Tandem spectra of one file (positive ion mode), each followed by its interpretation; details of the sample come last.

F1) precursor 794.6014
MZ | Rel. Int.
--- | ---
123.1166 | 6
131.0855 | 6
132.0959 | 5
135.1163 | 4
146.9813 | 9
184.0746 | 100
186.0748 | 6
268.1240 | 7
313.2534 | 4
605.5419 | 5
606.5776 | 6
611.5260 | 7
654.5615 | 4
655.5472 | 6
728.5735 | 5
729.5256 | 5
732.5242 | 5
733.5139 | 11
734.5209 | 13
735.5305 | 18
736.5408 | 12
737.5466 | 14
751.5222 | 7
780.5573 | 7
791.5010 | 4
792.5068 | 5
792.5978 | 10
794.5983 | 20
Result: Likely formula C46H84NO7P ([M+H]+, ion C46H85NO7P+). RT = 12.0 min.
Assigned peaks: m/z 123.1166 C9H15+; m/z 131.0855 C10H11+; m/z 135.1163 C10H15+; m/z 186.0748 C8H12NO4+; m/z 313.2534 C22H33O+; m/z 728.5735 C45H79NO4P+; m/z 735.5305 C43H76O7P+; m/z 737.5466 C43H78O7P+; m/z 794.5983 precursor

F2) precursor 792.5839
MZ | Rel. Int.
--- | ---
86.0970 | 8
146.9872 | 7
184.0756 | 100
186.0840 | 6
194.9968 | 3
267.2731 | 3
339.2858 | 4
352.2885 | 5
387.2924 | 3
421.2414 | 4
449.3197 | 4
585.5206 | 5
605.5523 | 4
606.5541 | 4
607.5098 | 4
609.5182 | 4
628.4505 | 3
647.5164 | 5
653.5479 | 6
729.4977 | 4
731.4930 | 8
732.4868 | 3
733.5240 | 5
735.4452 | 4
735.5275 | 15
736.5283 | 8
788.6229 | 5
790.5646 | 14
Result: Tentatively the lipid PC O-38:6 (C46H82NO7P, [M+H]+). RT = 11.6 min.
Assigned peaks: m/z 86.0970 C5H12N+; m/z 606.5541 C35H77NO4P+; m/z 647.5164 C40H72O4P+; m/z 733.5240 C43H74O7P+; m/z 735.5275 C43H76O7P+; m/z 736.5283 C42H75NO7P+

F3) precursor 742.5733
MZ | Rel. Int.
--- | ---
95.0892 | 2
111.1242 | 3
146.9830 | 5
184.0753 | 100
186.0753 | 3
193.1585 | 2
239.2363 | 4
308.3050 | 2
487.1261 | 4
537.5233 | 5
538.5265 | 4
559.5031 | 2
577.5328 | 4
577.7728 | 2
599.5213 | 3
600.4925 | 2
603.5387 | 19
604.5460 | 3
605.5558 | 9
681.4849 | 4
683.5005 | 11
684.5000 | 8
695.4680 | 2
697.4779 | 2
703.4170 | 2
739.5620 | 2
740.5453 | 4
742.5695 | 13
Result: Likely the lipid PC O-34:3 (C42H80NO7P, [M+H]+). RT = 11.5 min.
Assigned peaks: m/z 146.9830 C4H4O4P+; m/z 537.5233 C35H69O3+; m/z 603.5387 C39H71O4+; m/z 605.5558 C39H73O4+; m/z 683.5005 C39H72O7P+; m/z 684.5000 C38H71NO7P+; m/z 742.5695 precursor

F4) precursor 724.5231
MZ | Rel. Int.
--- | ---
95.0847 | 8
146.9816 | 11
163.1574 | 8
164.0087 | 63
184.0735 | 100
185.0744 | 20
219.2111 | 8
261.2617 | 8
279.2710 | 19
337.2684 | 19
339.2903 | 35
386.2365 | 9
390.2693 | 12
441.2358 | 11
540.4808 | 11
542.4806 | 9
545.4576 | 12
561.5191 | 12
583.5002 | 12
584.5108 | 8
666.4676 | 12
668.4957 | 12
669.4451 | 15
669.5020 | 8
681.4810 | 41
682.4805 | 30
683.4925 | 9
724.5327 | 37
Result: Tentative composition C41H75NO7P+. Class: Glycerophospholipids. This scan alone may not settle the call. RT = 12.1 min.
Assigned peaks: m/z 95.0847 C7H11+; m/z 219.2111 C16H27+; m/z 279.2710 C19H35O+; m/z 339.2903 C21H39O3+; m/z 441.2358 C23H38O6P+; m/z 540.4808 C36H62NO2+; m/z 545.4576 C35H61O4+; m/z 668.4957 C38H71NO6P+; m/z 681.4810 C39H70O7P+; m/z 682.4805 C38H69NO7P+; m/z 724.5327 precursor

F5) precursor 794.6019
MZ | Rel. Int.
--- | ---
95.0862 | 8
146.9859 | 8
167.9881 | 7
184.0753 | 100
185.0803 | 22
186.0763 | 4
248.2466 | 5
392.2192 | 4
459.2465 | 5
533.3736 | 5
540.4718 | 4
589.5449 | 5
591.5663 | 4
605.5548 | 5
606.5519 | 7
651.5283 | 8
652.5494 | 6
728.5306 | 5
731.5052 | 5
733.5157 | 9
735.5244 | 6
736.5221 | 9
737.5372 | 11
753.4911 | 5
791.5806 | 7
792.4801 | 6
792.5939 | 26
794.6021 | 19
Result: Tentative composition C44H86NNaO7P+. This ion alone may not settle the call. RT = 11.6 min.
Assigned peaks: m/z 95.0862 C7H11+; m/z 146.9859 C4H4O4P+; m/z 186.0763 C8H12NO4+; m/z 533.3736 C30H55NaO4P+; m/z 735.5244 C41H77NaO7P+; m/z 736.5221 C40H76NNaO7P+; m/z 794.6021 precursor

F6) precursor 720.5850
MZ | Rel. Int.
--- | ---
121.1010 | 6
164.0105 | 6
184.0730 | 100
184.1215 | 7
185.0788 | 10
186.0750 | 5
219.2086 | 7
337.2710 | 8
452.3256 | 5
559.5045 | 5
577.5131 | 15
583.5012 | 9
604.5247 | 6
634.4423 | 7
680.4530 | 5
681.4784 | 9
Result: Likely formula C40H82NO7P ([M+H]+, ion C40H83NO7P+). This scan alone may not settle the call. RT = 11.7 min.
Assigned peaks: m/z 121.1010 C9H13+; m/z 164.0105 C4H7NO4P+; m/z 219.2086 C16H27+; m/z 337.2710 C21H37O3+

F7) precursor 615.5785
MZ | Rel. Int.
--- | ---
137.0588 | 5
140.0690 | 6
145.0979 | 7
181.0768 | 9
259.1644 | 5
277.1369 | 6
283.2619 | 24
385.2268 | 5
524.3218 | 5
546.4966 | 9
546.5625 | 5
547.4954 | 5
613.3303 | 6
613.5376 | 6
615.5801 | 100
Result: Tentatively CCCCCCCCCCCCCCCCCC(=O)NCCNC(=O)CCCCCCCCCCCCCCCCC or a related isomer (C38H76N2O2, [M+Na]+). This ion alone may not settle the call. RT = 11.9 min.
Assigned peaks: m/z 283.2619 C18H35O2+; m/z 615.5801 precursor

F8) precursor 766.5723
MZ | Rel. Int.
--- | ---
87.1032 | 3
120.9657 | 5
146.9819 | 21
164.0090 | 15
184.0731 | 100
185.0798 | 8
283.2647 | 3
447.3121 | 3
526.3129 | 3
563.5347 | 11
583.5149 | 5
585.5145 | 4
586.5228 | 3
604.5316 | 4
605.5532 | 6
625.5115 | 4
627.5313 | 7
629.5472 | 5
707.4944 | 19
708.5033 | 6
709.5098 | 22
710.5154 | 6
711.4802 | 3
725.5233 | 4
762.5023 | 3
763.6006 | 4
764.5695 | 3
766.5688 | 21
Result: Tentative composition C44H81NO7P+. This scan alone may not settle the call. RT = 12.1 min.
Assigned peaks: m/z 164.0090 C4H7NO4P+; m/z 185.0798 C9H13O4+; m/z 583.5149 C39H67O3+; m/z 605.5532 C39H73O4+; m/z 707.4944 C41H72O7P+; m/z 708.5033 C40H71NO7P+; m/z 709.5098 C41H74O7P+; m/z 766.5688 precursor

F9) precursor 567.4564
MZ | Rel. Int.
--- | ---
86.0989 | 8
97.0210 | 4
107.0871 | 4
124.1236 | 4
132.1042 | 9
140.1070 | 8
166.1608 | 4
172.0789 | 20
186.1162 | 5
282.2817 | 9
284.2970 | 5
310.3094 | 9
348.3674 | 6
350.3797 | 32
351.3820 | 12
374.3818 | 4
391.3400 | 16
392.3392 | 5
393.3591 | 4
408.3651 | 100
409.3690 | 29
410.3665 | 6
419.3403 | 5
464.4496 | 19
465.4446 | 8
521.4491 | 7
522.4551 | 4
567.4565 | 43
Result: Likely formula C33H62N2O3S ([M+H]+, ion C33H63N2O3S+). RT = 12.0 min.
Assigned peaks: m/z 107.0871 C8H11+; m/z 140.1070 C8H14NO+; m/z 172.0789 C8H14NOS+; m/z 282.2817 C18H36NO+; m/z 284.2970 C18H38NO+; m/z 310.3094 C20H40NO+; m/z 350.3797 C24H48N+; m/z 374.3818 C26H48N+; m/z 408.3651 C26H50NS+; m/z 410.3665 C25H48NO3+; m/z 464.4496 C30H58NO2+; m/z 521.4491 C32H61N2OS+; m/z 567.4565 precursor

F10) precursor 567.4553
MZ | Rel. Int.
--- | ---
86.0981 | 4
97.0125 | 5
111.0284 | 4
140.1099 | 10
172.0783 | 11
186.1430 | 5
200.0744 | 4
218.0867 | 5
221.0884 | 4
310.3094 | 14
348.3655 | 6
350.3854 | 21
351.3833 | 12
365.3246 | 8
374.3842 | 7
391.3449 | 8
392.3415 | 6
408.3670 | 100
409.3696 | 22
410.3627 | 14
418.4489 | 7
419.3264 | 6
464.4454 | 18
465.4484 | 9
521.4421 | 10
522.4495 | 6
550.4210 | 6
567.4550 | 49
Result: Likely formula C33H62N2O3S ([M+H]+, ion C33H63N2O3S+). RT = 12.0 min.
Assigned peaks: m/z 86.0981 C5H12N+; m/z 97.0125 C5H5S+; m/z 172.0783 C8H14NOS+; m/z 200.0744 C9H14NO2S+; m/z 310.3094 C20H40NO+; m/z 348.3655 C24H46N+; m/z 365.3246 C24H45S+; m/z 408.3670 C26H50NS+; m/z 410.3627 C25H48NO3+; m/z 464.4454 C30H58NO2+; m/z 465.4484 C31H61S+; m/z 567.4550 precursor

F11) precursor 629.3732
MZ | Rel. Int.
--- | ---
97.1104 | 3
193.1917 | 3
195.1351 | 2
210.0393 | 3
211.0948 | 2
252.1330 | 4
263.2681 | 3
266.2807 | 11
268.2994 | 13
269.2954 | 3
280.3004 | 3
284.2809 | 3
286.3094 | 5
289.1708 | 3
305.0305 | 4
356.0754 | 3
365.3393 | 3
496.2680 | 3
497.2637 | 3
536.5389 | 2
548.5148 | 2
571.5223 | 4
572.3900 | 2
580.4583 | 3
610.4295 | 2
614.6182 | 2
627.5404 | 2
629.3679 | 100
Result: Tentative composition C38H55NaO4P+. This ion alone may not settle the call. RT = 11.6 min

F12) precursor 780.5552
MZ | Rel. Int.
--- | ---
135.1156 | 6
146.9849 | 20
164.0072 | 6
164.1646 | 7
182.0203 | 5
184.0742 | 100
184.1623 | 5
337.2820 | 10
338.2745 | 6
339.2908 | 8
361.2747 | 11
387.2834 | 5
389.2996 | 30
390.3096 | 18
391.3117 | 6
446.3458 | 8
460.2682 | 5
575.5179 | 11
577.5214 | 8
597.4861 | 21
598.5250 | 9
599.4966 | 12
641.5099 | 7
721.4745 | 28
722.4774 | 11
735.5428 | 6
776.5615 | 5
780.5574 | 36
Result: Likely formula C44H78NO8P ([M+H]+, ion C44H79NO8P+). RT = 11.5 min.
Assigned peaks: m/z 135.1156 C10H15+; m/z 146.9849 C4H4O4P+; m/z 182.0203 C4H9NO5P+; m/z 339.2908 C21H39O3+; m/z 361.2747 C23H37O3+; m/z 390.3096 C21H45NO3P+; m/z 577.5214 C37H69O4+; m/z 721.4745 C41H70O8P+; m/z 780.5574 precursor

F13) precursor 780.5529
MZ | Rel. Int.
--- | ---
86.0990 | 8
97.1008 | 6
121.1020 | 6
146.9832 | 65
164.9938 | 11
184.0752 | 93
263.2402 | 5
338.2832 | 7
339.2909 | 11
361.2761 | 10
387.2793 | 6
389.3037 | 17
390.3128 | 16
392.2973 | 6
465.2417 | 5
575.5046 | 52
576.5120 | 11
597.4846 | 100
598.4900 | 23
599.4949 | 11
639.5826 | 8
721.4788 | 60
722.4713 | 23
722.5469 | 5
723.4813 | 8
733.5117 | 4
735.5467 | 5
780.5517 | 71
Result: Tentative composition C42H80NNaO8P+. Class: Glycerophospholipids. RT = 11.9 min.
Assigned peaks: m/z 97.1008 C7H13+; m/z 121.1020 C9H13+; m/z 361.2761 C23H37O3+; m/z 639.5826 C40H80O3P+; m/z 721.4788 C39H71NaO8P+; m/z 722.4713 C38H70NNaO8P+; m/z 733.5117 C41H75NaO7P+; m/z 780.5517 precursor

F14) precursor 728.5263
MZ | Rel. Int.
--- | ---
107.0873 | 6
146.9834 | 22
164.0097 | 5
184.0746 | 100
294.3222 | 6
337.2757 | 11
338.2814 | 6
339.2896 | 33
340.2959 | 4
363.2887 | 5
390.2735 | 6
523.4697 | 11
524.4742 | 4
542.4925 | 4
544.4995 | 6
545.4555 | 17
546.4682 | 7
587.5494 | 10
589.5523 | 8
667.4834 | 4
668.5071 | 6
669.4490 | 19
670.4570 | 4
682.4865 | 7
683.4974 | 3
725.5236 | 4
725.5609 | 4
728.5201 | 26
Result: Likely formula C40H74NO8P ([M+H]+, ion C40H75NO8P+). Class: Glycerophospholipids. RT = 11.5 min.
Assigned peaks: m/z 107.0873 C8H11+; m/z 146.9834 C4H4O4P+; m/z 164.0097 C4H7NO4P+; m/z 337.2757 C21H37O3+; m/z 339.2896 C21H39O3+; m/z 363.2887 C23H39O3+; m/z 390.2735 C20H41NO4P+; m/z 545.4555 C35H61O4+; m/z 669.4490 C37H66O8P+; m/z 682.4865 C38H69NO7P+; m/z 728.5201 precursor

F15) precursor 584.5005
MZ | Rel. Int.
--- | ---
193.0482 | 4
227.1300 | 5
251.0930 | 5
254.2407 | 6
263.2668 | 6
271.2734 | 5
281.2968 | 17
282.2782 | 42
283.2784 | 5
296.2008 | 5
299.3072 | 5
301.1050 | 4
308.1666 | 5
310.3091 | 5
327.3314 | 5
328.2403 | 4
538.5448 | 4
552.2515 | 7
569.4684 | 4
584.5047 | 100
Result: Tentative composition C36H67NNaO3+. This ion alone may not settle the call. RT = 11.6 min

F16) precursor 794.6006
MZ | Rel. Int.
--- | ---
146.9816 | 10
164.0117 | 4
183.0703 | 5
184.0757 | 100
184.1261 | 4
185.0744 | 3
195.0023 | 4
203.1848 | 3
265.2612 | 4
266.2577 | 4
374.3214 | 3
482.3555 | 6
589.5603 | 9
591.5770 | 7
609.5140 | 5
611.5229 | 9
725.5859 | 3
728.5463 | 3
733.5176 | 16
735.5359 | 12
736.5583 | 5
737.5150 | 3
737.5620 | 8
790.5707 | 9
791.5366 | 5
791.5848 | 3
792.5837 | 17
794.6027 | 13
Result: Likely the lipid PC O-38:5 (C46H84NO7P, [M+H]+). RT = 11.9 min.
Assigned peaks: m/z 482.3555 C24H53NO6P+; m/z 589.5603 C39H73O3+; m/z 591.5770 C39H75O3+; m/z 735.5359 C43H76O7P+; m/z 736.5583 C43H79NO6P+; m/z 794.6027 precursor

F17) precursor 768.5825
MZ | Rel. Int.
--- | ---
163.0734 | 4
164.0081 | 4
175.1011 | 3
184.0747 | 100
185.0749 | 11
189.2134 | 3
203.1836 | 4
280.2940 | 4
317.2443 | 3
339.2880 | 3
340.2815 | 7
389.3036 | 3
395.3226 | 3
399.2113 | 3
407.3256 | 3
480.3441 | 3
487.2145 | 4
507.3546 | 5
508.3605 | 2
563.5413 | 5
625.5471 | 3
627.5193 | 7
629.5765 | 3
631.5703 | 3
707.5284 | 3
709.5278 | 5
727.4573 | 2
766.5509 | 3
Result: Tentatively the lipid PC O-36:4 (C44H82NO7P, [M+H]+). This scan alone may not settle the call. RT = 11.8 min.
Assigned peaks: m/z 340.2815 C20H38NO3+; m/z 563.5413 C37H71O3+

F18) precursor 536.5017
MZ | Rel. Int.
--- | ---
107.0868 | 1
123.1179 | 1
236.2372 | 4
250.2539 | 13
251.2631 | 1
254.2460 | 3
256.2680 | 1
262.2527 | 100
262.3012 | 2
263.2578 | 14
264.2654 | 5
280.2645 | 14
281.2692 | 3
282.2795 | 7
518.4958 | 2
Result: Tentatively the lipid Cer 34:2;O2 (C34H65NO3, [M+H]+). RT = 11.4 min.
Assigned peaks: m/z 236.2372 C16H30N+; m/z 250.2539 C17H32N+; m/z 262.2527 C18H32N+; m/z 280.2645 C18H34NO+; m/z 282.2795 C18H36NO+

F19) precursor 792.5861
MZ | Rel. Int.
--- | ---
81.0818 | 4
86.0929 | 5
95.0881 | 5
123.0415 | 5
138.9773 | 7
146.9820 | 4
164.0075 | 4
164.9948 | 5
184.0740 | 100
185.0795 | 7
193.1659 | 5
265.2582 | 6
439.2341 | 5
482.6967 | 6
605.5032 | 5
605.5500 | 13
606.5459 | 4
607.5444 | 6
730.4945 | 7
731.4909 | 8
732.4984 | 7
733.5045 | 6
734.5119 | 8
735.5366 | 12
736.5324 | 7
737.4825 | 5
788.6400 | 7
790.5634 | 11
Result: Likely the lipid PC O-38:6 (C46H82NO7P, [M+H]+). RT = 11.9 min.
Assigned peaks: m/z 164.9948 C4H6O5P+; m/z 605.5032 C38H70O3P+; m/z 605.5500 C39H73O4+; m/z 606.5459 C38H72NO4+; m/z 734.5119 C42H73NO7P+; m/z 735.5366 C43H76O7P+; m/z 736.5324 C42H75NO7P+

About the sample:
Organism or sample type: Homo sapiens
Instrument: maXis
Study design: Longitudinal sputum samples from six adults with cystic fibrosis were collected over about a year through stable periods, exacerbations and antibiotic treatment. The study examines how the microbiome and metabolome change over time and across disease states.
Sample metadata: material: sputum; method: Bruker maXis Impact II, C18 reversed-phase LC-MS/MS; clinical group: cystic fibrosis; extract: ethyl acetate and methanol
Title: Longitudinal CF Sputum Samples
MassIVE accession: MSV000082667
